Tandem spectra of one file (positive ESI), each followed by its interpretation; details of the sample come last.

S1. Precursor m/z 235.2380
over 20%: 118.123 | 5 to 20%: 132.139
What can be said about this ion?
Tentative composition C12H31N2O2+. Estimated probability 0.81. Observed at 5398 s.
Peaks: 118.123 C6H16NO+; 132.139 C7H18NO+

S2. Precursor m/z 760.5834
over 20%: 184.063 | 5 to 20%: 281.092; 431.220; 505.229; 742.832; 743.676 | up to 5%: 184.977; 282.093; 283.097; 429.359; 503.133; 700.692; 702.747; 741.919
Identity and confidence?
Tentative composition C42H83NO8P+. Observed at 5403 s.

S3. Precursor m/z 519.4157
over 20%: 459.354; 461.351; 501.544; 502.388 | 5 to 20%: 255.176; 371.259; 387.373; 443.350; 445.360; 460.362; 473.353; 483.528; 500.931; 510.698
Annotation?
Neutral losses: NH3 to 502.388, C5H8O4 to 387.373. Observed at 5402 s.

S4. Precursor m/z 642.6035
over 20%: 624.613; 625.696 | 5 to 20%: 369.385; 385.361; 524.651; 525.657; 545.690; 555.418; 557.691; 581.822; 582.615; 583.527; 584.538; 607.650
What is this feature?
Tentative composition C39H80NO5+. Observed at 5405 s.

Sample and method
Species: Mus musculus; MERS coronavirus
MS platform: LTQ Orbitrap Velos
Sample metadata: strain: C57BL/6J-hDPP4; treatment: icMERS-CoV MA1 infection, 5x10^4 pfu; method: lipidomics LC-MS/MS positive mode, LTQ Orbitrap Velos, HSS T3; dose: 5x10^4 pfu; time: day 2; material: lung
Dataset: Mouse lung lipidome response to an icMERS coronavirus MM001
